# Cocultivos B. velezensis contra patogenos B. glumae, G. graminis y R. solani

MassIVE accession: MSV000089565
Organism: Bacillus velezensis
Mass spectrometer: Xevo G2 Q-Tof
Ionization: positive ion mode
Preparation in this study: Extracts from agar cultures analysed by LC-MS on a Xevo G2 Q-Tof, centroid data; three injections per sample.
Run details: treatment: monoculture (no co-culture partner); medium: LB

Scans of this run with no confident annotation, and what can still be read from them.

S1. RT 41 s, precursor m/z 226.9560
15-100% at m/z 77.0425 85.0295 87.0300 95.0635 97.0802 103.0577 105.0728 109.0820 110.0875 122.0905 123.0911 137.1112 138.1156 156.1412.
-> No confident formula. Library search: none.

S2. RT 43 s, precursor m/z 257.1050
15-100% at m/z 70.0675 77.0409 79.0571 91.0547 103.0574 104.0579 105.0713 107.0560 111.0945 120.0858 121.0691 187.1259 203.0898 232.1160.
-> Mass differences fit C6H12O6 to 77.0409. Fragments with one fitting formula: 105.0713 C8H9+, 91.0547 C7H7+. Possible markers: 91.0547 (benzyl or tropylium). No confident formula. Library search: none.

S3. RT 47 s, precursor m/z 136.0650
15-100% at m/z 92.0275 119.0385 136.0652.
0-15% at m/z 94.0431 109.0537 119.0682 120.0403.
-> Mass differences fit NH3 to 119.0385. Tentative formulas, best first: C4H11ClN3+ (score 0.29, explains 79%). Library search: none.

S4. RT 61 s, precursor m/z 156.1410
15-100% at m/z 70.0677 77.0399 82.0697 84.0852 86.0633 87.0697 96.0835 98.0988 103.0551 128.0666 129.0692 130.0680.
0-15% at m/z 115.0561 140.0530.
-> No confident formula. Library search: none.

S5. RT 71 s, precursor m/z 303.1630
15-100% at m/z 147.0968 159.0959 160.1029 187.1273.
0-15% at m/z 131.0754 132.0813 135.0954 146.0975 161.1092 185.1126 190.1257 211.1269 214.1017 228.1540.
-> Fragments with one fitting formula: 146.0975 C10H12N+, 132.0813 C9H10N+. No confident formula. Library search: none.

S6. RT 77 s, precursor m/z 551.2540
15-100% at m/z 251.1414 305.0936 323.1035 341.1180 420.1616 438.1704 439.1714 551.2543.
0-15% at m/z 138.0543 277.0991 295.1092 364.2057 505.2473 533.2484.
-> Likely formula C27H36N4O7 ([M+Na]+, ion C27H36N4NaO7+). Confidence 0.83.
Peak assignments: 551.2543 = precursor; 505.2473 = C26H34N4NaO5+; 341.1180 = C21H18NaO3+; 305.0936 = C18H13N2O3+; 295.1092 = C17H15N2O3+; 277.0991 = C17H13N2O2+; 138.0543 = C5H9NNaO2+

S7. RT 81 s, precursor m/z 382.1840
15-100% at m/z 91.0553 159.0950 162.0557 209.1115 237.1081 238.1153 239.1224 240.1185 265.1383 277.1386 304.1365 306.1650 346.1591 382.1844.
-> Mass differences fit C6H6 to 304.1365. Fragments with one fitting formula: 91.0553 C7H7+. Possible markers: 91.0553 (benzyl or tropylium). No confident formula. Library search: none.

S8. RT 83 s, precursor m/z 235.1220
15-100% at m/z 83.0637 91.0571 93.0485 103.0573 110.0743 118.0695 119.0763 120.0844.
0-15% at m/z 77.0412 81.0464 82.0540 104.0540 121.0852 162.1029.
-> Ion formula probably C11H15N4O2+. This scan alone may not settle the call. Some main peaks are unassigned, so the spectrum may be mixed.

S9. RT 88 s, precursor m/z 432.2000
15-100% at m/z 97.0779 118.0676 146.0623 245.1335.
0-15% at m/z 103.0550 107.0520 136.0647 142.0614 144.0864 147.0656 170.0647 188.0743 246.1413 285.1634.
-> Fragments with one fitting formula: 142.0614 C5H8N3O2+, 103.0550 C8H7+. No confident formula. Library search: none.

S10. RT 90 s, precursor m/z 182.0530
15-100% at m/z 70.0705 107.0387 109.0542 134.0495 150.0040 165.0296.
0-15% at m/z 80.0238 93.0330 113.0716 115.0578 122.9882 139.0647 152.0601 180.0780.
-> Mass differences fit CH4S to 134.0495. Fragments with one fitting formula: 113.0716 C5H9N2O+. No confident formula. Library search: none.

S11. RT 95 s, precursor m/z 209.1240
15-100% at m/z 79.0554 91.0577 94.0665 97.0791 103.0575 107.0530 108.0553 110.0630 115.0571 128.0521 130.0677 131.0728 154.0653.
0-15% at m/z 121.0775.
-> No confident formula. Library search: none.

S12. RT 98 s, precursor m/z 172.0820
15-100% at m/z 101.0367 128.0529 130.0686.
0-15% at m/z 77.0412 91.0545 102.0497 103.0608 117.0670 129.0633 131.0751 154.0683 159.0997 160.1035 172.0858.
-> No confident formula. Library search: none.

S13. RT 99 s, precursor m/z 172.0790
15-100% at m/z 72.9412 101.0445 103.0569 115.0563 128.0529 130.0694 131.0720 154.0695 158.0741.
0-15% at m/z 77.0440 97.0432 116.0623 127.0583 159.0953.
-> No confident formula. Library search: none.

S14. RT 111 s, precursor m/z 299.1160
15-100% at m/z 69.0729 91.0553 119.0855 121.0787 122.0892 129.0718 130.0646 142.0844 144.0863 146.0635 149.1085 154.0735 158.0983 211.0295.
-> Fragments with one fitting formula: 158.0983 C11H12N+, 149.1085 C9H13N2+, 91.0553 C7H7+. Possible markers: 91.0553 (benzyl or tropylium). No confident formula. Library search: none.

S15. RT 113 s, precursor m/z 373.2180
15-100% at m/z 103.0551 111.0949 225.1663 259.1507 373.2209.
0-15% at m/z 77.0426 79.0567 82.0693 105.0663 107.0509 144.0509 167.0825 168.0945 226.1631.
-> Fragments with one fitting formula: 105.0663 C3H9N2O2+, 103.0551 C8H7+. No confident formula. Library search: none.
